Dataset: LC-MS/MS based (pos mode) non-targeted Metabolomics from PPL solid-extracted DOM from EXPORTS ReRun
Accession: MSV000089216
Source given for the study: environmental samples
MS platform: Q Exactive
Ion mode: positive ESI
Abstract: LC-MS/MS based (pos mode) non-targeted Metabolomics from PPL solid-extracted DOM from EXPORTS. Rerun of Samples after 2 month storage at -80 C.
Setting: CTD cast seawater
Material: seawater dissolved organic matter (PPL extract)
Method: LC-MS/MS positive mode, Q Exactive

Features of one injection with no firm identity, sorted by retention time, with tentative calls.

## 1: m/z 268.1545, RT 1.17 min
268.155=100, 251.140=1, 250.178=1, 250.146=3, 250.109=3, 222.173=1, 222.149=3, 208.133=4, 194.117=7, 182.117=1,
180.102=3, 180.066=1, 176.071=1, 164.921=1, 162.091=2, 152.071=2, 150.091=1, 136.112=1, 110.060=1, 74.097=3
Precursor loses H2O to 250.146, CH2O2 to 222.149, C2H4O2 to 208.133, C5H8O4 to 136.112. Likely formula C14H21NO4 ([M+H]+, ion C14H22NO4+).

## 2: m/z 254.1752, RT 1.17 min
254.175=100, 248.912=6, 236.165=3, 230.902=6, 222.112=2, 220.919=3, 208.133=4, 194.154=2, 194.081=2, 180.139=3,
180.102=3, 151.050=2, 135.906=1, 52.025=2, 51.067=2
Precursor loses H2O to 236.165, C2H6O to 208.133, C2H4O2 to 194.154. Composition C14H24NO3+; not identified further. A better scan would help confirm this.

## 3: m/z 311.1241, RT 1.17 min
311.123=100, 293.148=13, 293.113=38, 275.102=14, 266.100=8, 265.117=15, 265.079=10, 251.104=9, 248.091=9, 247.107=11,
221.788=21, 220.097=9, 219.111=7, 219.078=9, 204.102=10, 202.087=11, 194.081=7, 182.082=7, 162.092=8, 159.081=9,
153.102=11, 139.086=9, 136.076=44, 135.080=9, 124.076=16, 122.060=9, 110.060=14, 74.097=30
Precursor loses C2H4O2 to 251.104, C5H7NO3 to 182.082. Tentatively alpha-Glutamyl-Tyrosine, NC(CCC(=O)O)C(=O)NC(Cc1ccc(O)cc1)C(=O)O or a related isomer (C14H18N2O6, [M+H]+). Likely class: Carboxylic acids and derivatives.

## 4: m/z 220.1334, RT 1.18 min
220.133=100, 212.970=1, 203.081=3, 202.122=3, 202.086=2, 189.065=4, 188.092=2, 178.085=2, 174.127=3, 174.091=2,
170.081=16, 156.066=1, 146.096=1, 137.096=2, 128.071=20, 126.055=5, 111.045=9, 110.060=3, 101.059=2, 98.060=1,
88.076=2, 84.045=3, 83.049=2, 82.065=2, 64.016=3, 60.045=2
Precursor loses H2O to 202.122. Likely formula C13H17NO2 ([M+H]+, ion C13H18NO2+).

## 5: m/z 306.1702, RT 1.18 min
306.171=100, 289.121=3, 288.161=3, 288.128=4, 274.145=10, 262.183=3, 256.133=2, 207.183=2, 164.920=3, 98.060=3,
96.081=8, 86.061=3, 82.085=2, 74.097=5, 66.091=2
Precursor loses H2O to 288.161, CH4O to 274.145. Fragments: 274.145 C16H20NO3+, 96.081 C6H10N+, 74.097 C4H12N+. Likely formula C17H23NO4 ([M+H]+, ion C17H24NO4+).
Candidates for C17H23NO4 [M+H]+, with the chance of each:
  15% COC1CC=C2CCN3CCCC4(O)COC(=O)C=C4C23C1
  7% COC1CC=C2CCN3CCCC4(CO)OC(=O)C=C4C23C1
  78% not listed

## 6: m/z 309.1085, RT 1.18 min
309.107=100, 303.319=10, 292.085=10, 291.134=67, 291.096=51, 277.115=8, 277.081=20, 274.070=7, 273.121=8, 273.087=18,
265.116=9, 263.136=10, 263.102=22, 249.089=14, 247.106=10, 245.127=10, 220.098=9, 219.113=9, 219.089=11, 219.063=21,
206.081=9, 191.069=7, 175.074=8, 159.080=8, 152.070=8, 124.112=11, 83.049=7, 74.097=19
Precursor loses 2 H2O to 273.087, C2H4O2 to 249.089. Composition C14H17N2O6+; not identified further. A better scan would help confirm this.

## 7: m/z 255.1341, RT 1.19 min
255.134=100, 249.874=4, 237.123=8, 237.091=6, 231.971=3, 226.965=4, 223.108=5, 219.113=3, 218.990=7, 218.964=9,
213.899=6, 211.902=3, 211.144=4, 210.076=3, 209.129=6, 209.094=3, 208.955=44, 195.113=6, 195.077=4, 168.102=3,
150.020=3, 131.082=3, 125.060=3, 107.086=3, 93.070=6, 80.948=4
Precursor loses H2O to 237.123, CH4O to 223.108, CH2O2 to 209.129, C2H4O2 to 195.113. Best ion formula, uncertain: C12H19N2O4+. A better scan would help confirm this.

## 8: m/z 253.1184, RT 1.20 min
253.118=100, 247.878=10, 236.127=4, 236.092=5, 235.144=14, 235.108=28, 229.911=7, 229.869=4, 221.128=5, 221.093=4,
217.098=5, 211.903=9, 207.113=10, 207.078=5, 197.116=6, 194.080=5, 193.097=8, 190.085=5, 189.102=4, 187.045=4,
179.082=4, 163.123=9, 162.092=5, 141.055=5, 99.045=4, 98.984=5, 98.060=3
Precursor loses NH3 to 236.092, H2O to 235.108, CH2O2 to 207.113, C2H4O2 to 193.097. Likely formula C12H16N2O4 ([M+H]+, ion C12H17N2O4+).
Candidates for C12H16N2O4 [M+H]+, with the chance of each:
  35% 3-ethyl-2,5-pyrazinedipropanoic acid, CCc1nc(CCC(=O)O)cnc1CCC(=O)O
  65% not listed

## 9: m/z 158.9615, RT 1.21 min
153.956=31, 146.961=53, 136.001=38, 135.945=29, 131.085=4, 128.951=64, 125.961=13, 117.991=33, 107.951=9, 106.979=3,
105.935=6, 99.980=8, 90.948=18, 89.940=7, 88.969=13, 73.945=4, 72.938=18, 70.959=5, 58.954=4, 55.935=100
Likely inorganic or metal-containing ion.

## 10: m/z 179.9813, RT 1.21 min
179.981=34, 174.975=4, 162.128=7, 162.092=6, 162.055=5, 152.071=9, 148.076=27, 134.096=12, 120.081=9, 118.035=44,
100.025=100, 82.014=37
Precursor loses SO3 to 100.025.

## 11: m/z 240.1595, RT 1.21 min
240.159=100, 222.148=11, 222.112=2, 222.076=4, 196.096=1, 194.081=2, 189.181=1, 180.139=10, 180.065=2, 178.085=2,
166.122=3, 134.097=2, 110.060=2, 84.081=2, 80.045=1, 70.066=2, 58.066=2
Precursor loses C2H4O2 to 180.139. Likely formula C13H21NO3 ([M+H]+, ion C13H22NO3+).

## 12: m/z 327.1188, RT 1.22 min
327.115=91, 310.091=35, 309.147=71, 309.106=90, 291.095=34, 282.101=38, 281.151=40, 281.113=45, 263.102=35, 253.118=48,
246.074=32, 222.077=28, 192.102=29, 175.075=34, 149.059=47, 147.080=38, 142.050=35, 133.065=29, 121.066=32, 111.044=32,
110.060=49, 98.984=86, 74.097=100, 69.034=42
Precursor loses CH2O2 to 281.113, CH2O2 + H2O to 263.102, C2H2O3 to 253.118. Assigned ions: 110.060 C6H8NO+, 74.097 C4H12N+. Likely formula C14H18N2O7 ([M+H]+, ion C14H19N2O7+).
Candidates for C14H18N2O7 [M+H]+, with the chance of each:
  35% Humilixanthin, O=C(O)C1=CC(=CC=NC(CCCO)C(=O)O)CC(C(=O)O)N1
  65% not listed

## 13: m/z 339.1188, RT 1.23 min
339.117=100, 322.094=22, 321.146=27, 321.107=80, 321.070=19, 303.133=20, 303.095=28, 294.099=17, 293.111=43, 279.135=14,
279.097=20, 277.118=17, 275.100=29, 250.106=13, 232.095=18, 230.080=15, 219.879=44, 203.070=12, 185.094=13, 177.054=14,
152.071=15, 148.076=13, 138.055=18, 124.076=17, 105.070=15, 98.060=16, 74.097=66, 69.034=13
Precursor loses NH3 to 322.094, CH3NO to 294.099, C2H4O2 to 279.097. Fragment formulas: 322.094 C15H16NO7+, 294.099 C14H16NO6+, 279.097 C13H15N2O5+, 138.055 C7H8NO2+, 124.076 C7H10NO+, 74.097 C4H12N+. Likely formula C15H18N2O7 ([M+H]+, ion C15H19N2O7+).
Candidates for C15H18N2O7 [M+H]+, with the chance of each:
  20% COc1cc(N2C(=O)NC(CCC(=O)O)C2=O)cc(OC)c1OC
  80% not listed

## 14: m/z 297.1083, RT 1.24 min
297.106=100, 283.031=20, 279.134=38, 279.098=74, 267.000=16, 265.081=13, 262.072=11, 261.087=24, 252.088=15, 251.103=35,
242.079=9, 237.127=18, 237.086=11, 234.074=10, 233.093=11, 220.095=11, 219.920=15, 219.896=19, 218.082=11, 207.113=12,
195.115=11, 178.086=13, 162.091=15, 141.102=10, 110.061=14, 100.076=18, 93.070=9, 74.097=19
Precursor loses H2O to 279.098, 2 H2O to 261.087, CH3NO to 252.088, CH2O2 to 251.103. Peaks explained: 279.098 C13H15N2O5+, 261.087 C13H13N2O4+, 251.103 C12H15N2O4+. Likely formula C13H16N2O6 ([M+H]+, ion C13H17N2O6+).
Candidates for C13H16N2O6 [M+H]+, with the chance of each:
  20% Cc1ncc(CO)c(C=NC(CCC(=O)O)C(=O)O)c1O
  80% not listed

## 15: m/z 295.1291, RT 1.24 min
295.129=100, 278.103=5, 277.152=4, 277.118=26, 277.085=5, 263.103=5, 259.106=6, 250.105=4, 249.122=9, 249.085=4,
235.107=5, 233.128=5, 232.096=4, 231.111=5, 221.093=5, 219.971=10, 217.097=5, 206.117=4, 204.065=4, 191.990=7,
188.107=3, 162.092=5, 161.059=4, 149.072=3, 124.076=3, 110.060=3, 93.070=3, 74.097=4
Precursor loses NH3 to 278.103, CH4O to 263.103, C6H10O4 to 149.072. Composition C14H19N2O5+; not identified further.

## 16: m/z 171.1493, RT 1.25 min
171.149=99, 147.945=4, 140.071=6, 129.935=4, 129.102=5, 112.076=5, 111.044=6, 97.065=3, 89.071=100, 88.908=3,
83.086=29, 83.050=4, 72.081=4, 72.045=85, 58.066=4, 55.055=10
Likely formula C9H18N2O ([M+H]+, ion C9H19N2O+).
Candidates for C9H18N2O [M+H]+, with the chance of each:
  14% 3-Cyclohexyl-1,1-dimethylurea, CN(C)C(=O)NC1CCCCC1
  86% not listed

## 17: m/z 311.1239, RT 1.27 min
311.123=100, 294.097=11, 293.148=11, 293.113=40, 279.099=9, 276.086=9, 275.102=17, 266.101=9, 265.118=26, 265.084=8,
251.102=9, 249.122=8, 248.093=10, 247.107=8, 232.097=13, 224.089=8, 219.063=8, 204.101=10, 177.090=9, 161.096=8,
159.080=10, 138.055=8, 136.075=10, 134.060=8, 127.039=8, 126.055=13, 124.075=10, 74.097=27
Precursor loses NH3 to 294.097, CH4O to 279.099, CH2O2 to 265.118, C2H6O to 265.084. Assigned ions: 294.097 C14H16NO6+, 265.118 C13H17N2O4+, 232.097 C13H14NO3+, 126.055 C6H8NO2+, 124.075 C7H10NO+, 74.097 C4H12N+. Likely formula C14H18N2O6 ([M+H]+, ion C14H19N2O6+).

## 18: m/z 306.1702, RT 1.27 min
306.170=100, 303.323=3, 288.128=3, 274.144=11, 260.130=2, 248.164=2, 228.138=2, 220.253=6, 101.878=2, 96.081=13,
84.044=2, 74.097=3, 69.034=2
Precursor loses CH4O to 274.144. Best ion formula, uncertain: C17H24NO4+.

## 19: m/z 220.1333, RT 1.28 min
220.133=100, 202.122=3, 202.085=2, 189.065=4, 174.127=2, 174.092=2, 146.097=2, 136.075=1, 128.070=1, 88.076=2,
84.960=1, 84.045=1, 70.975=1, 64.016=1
Precursor loses H2O to 202.122, C2H6O to 174.092. Best ion formula, uncertain: C13H18NO2+.
